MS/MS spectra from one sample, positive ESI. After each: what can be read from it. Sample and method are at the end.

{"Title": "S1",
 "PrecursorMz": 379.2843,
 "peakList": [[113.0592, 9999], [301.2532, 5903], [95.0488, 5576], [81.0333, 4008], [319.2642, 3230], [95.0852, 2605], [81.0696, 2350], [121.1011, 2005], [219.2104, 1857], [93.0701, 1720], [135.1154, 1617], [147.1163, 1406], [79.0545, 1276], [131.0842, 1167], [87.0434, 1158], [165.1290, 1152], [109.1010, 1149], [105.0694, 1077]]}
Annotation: [M+H]+ of C23H38O4; a weak lead is Persenone A, CCCCCC=CCC=CCCCCCC=CC(=O)CC(O)COC(C)=O or something close to it. RT = 5.9 min.
Chance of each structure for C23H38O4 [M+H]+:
- Persenone A, CCCCCC=CCC=CCCCCCC=CC(=O)CC(O)COC(C)=O (0.51)
- none of these (0.49)
Annotated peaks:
- 79.0545 C6H7+
- 81.0333 C5H5O+
- 81.0696 C6H9+
- 87.0434 C4H7O2+
- 93.0701 C7H9+
- 95.0488 C6H7O+
- 95.0852 C7H11+
- 105.0694 C8H9+
- 109.1010 C8H13+
- 113.0592 C6H9O2+
- 121.1011 C9H13+
- 147.1163 C11H15+
- 219.2104 C16H27+
- 301.2532 C21H33O+ (loss of C2H6O3)
- 319.2642 C21H35O2+ (loss of C2H4O2)

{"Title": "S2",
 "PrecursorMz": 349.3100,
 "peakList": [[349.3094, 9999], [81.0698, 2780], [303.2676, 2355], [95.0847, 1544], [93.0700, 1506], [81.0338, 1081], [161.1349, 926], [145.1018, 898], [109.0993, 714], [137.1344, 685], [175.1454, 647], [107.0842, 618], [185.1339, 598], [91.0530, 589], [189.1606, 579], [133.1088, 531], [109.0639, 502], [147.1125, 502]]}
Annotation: Composition C23H41O2+; not identified further. RT = 6.4 min

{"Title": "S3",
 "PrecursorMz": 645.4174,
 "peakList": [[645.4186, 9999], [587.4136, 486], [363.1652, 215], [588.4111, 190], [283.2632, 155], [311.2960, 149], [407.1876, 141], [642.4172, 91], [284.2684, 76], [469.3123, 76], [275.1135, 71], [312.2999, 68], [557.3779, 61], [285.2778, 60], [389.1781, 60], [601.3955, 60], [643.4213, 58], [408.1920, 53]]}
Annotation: Likely CCCCCCCCCCCCCCCC(=O)OCCOCCOCCOCCOCCOCCOCCOCC(=O)O or a close isomer (C32H62O11, [M+Na]+). RT = 5.9 min.
Chance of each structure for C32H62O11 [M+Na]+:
- CCCCCCCCCCCCCCCC(=O)OCCOCCOCCOCCOCCOCCOCCOCC(=O)O (0.72)
- none of these (0.28)
Annotated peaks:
- 275.1135 C12H19O7+
- 283.2632 C18H35O2+
- 285.2778 C18H37O2+
- 363.1652 C16H27O9+
- 389.1781 C16H30NaO9+
- 407.1876 C16H32NaO10+
- 469.3123 C24H46NaO7+
- 645.4186 precursor

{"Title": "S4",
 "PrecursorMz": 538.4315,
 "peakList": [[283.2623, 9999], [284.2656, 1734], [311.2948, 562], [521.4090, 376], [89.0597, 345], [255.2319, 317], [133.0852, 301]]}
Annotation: Likely CCCCCCCCCCCCCCCC(=O)OCCOCCOCCOCCOCCOCCO or a close isomer (C28H56O8, [M+NH4]+). Class: Fatty Acyls. RT = 6.1 min.
Chance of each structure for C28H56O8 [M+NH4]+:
- CCCCCCCCCCCCCCCC(=O)OCCOCCOCCOCCOCCOCCO (0.72)
- none of these (0.28)
Annotated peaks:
- 283.2623 C18H35O2+

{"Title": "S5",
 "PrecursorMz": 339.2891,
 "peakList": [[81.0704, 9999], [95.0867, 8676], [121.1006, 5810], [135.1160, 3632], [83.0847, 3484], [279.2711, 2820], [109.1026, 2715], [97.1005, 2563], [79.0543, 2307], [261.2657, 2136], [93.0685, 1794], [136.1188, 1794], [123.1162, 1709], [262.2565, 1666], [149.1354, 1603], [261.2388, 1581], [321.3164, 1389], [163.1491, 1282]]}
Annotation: Composition C21H39O3+; not identified further. This scan alone may not settle the call. RT = 5.9 min

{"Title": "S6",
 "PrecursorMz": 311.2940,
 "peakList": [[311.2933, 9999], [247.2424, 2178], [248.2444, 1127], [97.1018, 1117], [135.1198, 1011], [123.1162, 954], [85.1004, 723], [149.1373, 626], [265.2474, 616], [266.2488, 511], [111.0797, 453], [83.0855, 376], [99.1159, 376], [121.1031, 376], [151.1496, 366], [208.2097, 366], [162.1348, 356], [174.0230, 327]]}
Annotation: C20H39O2+; most likely C20H38O2 as [M+H]+. No structure assigned. RT = 6.6 min

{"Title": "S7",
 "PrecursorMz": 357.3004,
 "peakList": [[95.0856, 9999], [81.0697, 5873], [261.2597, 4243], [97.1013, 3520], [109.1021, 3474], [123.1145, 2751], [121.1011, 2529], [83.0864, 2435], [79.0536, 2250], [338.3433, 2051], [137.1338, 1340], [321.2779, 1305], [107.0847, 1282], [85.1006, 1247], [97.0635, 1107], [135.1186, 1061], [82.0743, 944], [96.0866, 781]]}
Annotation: C21H41O4+; most likely C21H40O4 as [M+H]+. No structure assigned. Class: Fatty Acyls. RT = 5.9 min.
Annotated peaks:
- 79.0536 C6H7+
- 81.0697 C6H9+
- 85.1006 C6H13+
- 95.0856 C7H11+
- 97.1013 C7H13+
- 107.0847 C8H11+
- 121.1011 C9H13+
- 321.2779 C21H37O2+ (loss of 2 H2O)

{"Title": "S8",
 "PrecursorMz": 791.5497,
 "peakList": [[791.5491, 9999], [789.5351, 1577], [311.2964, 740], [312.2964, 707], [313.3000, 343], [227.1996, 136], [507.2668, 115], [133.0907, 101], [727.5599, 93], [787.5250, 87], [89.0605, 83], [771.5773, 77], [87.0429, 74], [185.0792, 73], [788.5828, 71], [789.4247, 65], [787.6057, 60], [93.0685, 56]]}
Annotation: Tentative composition C40H80NaO13+. Another ion of the same compound would help confirm this. RT = 6.4 min

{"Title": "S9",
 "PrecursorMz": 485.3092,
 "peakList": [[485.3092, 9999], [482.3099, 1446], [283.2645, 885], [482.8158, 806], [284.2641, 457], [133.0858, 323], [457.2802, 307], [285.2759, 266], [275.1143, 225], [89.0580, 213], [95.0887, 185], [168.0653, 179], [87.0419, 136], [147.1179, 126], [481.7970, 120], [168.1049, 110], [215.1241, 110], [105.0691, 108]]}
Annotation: By mass alone: 168.0653 C8H10NO3+, 133.0858 C6H13O3+, 105.0691 C8H9+. Often a marker: 133.0858 (polyethylene glycol unit); isomers are possible. RT = 5.6 min

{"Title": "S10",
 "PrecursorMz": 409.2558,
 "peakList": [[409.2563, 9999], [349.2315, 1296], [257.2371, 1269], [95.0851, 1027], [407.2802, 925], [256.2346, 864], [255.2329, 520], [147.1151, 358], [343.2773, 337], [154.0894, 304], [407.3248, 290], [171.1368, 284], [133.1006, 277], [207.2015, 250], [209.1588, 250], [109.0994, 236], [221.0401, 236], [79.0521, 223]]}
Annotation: Tentative composition C21H38NaO6+. This scan alone may not settle the call. RT = 5.5 min

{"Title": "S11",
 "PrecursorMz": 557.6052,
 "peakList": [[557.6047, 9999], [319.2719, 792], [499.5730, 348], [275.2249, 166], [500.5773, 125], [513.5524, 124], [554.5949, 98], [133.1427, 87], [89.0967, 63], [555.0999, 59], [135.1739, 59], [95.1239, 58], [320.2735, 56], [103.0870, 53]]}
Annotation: By mass alone: 103.0870 C4H11N2O+, 89.0967 C5H13O+. RT = 6.1 min

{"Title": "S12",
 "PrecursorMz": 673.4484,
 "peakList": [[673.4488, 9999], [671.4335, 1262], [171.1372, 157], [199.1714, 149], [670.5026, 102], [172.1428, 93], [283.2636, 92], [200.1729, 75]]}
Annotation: C34H66NaO11+; most likely C34H66O11 as [M+Na]+. No structure assigned. RT = 6.0 min

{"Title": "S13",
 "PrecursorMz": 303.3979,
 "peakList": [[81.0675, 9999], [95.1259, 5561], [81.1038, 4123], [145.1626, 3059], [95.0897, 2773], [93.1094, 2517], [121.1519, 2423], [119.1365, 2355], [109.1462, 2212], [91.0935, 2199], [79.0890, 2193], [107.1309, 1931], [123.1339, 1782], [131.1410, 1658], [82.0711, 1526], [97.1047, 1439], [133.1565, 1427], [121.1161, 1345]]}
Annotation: No confident match or formula. RT = 6.1 min

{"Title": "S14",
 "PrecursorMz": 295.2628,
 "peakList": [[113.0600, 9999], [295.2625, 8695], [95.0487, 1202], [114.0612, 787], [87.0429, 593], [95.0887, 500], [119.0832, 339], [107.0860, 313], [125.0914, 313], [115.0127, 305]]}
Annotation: Composition C19H35O2+; not identified further. This scan alone may not settle the call. RT = 5.6 min.
Annotated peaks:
- 87.0429 C4H7O2+
- 95.0487 C6H7O+
- 113.0600 C6H9O2+
- 295.2625 precursor

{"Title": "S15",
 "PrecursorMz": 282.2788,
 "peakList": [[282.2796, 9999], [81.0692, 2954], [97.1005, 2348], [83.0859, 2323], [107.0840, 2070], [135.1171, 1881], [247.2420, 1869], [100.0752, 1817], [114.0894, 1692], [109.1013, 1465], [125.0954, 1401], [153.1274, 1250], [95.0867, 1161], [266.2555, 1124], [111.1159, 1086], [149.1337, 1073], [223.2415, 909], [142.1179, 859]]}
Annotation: Tentatively the lipid FA 18:1 amide (C18H35NO, [M+H]+). RT = 6.2 min.
Annotated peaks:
- 81.0692 C6H9+
- 83.0859 C6H11+
- 97.1005 C7H13+
- 100.0752 C5H10NO+
- 109.1013 C8H13+
- 111.1159 C8H15+
- 125.0954 C8H13O+
- 135.1171 C10H15+
- 153.1274 C10H17O+
- 223.2415 C16H31+ (loss of C2H5NO)
- 247.2420 C18H31+ (loss of H2O + NH3)
- 282.2796 precursor

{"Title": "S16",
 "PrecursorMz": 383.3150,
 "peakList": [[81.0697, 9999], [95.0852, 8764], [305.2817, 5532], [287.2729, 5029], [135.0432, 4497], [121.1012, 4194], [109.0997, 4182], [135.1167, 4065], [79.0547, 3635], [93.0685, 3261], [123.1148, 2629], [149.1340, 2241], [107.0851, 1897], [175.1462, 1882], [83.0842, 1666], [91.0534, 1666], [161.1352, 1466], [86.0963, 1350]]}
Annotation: By mass alone: 135.1167 C10H15+, 121.1012 C9H13+, 107.0851 C8H11+, 95.0852 C7H11+, 91.0534 C7H7+, 86.0963 C5H12N+, 81.0697 C6H9+, 79.0547 C6H7+. Often a marker: 91.0534 (benzyl or tropylium); isomers are possible. RT = 5.8 min

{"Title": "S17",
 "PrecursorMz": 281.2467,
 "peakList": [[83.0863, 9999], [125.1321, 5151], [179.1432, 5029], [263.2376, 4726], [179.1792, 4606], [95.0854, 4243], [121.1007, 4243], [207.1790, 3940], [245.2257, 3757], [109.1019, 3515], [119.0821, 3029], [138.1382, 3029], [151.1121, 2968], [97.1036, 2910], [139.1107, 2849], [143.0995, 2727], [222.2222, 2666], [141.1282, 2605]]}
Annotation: Composition C18H33O2+; not identified further. RT = 6.3 min

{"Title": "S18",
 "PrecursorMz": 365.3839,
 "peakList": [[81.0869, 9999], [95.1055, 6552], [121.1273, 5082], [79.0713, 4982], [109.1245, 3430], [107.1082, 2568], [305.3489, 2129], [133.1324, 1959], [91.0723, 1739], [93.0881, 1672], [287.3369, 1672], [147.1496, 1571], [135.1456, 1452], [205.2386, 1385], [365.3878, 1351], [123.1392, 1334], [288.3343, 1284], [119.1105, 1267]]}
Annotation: Neutral losses: C6H6 to 287.3369. By mass alone: 147.1496 C7H19N2O+, 133.1324 C6H17N2O+. RT = 6.0 min

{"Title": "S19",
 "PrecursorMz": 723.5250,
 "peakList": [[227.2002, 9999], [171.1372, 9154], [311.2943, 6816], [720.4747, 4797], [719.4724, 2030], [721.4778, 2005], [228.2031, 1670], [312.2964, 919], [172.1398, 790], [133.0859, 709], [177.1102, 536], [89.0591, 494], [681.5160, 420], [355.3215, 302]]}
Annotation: [M+H]+ of C38H74O12; a weak lead is CCCCCCCCCCCC(=O)OCCOCCOCCOCCOCCOCCOCCOCCOCCOC(=O)CCCCCCC or something close to it. RT = 6.5 min.
Chance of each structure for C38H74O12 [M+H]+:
- CCCCCCCCCCCC(=O)OCCOCCOCCOCCOCCOCCOCCOCCOCCOC(=O)CCCCCCC (0.67)
- none of these (0.33)
Annotated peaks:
- 89.0591 C4H9O2+
- 133.0859 C6H13O3+
- 171.1372 C10H19O2+
- 227.2002 C14H27O2+
- 311.2943 C20H39O2+
- 681.5160 C36H73O11+ (loss of C2H2O)

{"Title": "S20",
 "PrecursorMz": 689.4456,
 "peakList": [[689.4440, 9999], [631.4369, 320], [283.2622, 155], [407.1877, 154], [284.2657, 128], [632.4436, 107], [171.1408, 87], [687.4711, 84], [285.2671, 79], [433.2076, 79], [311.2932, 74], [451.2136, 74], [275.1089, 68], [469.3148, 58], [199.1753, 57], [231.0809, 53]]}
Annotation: Likely CCCCCCCCCCCCCCCC(=O)OCCOCCOCCOCCOCCOCCOCCOCCOCC(=O)O or a close isomer (C34H66O12, [M+Na]+). RT = 5.9 min.
Chance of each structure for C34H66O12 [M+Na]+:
- CCCCCCCCCCCCCCCC(=O)OCCOCCOCCOCCOCCOCCOCCOCCOCC(=O)O (0.72)
- none of these (0.28)
Annotated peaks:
- 231.0809 C17H11O+
- 275.1089 C10H20NaO7+
- 283.2622 C18H35O2+
- 311.2932 C20H39O2+
- 407.1877 C16H32NaO10+
- 451.2136 C18H36NaO11+
- 469.3148 C24H46NaO7+
- 689.4440 precursor

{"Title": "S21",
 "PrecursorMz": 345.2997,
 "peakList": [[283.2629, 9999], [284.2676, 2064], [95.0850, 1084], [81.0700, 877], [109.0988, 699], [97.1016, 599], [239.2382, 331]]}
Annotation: [M+H]+ of C20H40O4; a weak lead is 2-(2-hydroxyethoxy)ethyl hexadecanoate, CCCCCCCCCCCCCCCC(=O)OCCOCCO or something close to it. This scan alone may not settle the call. RT = 6.5 min.
Chance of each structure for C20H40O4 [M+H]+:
- 2-(2-hydroxyethoxy)ethyl hexadecanoate, CCCCCCCCCCCCCCCC(=O)OCCOCCO (0.62)
- none of these (0.38)
Annotated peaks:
- 81.0700 C6H9+
- 95.0850 C7H11+
- 97.1016 C7H13+
- 283.2629 C18H35O2+ (loss of C2H6O2)

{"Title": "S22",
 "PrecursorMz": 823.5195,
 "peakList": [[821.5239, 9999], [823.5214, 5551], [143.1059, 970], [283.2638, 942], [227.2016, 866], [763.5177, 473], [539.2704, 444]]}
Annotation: Tentative composition C40H80KO14+. Another ion of the same compound would help confirm this. RT = 5.7 min

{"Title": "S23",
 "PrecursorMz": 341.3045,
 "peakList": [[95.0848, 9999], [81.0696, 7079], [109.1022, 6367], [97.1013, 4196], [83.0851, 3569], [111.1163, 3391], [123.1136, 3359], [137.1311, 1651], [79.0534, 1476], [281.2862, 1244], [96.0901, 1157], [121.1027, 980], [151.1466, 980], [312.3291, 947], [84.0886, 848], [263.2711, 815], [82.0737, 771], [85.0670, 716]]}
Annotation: Tentative composition C21H41O3+. Another ion of the same compound would help confirm this. RT = 6.4 min.
Annotated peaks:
- 79.0534 C6H7+
- 81.0696 C6H9+
- 83.0851 C6H11+
- 95.0848 C7H11+
- 97.1013 C7H13+
- 111.1163 C8H15+

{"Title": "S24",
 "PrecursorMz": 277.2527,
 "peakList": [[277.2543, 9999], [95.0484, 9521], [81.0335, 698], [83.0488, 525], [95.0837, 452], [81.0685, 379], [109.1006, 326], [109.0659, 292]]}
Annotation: Formula candidates: C19H33O+, score 0.89. Assuming C19H33O+: assigned ions: 95.0484 C6H7O+, 83.0488 C5H7O+, 81.0335 C5H5O+. RT = 6.1 min

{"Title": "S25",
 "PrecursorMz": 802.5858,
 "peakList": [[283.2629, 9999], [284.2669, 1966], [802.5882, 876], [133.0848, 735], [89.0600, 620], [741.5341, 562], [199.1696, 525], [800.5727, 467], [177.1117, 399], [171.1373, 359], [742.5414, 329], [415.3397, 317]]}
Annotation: Likely CCCCCCCCCCCCCCCC(=O)OCCOCCOCCOCCOCCOCCOCCOCCOCCOCCOCCOCCO or a close isomer (C40H80O14, [M+NH4]+). Class: Fatty Acyls. RT = 5.7 min.
Chance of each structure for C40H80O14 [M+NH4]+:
- CCCCCCCCCCCCCCCC(=O)OCCOCCOCCOCCOCCOCCOCCOCCOCCOCCOCCOCCO (0.70)
- none of these (0.30)
Annotated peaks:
- 89.0600 C4H9O2+
- 133.0848 C6H13O3+
- 199.1696 C12H23O2+
- 283.2629 C18H35O2+
- 741.5341 C38H77O13+ (loss of C2H7NO)
- 802.5882 precursor

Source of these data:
Sample origin: Homo sapiens
Mass spectrometer: maXis
Treatment: diet with fewer than 10 types of plants
Method: maXis QTOF LC-MS
Title: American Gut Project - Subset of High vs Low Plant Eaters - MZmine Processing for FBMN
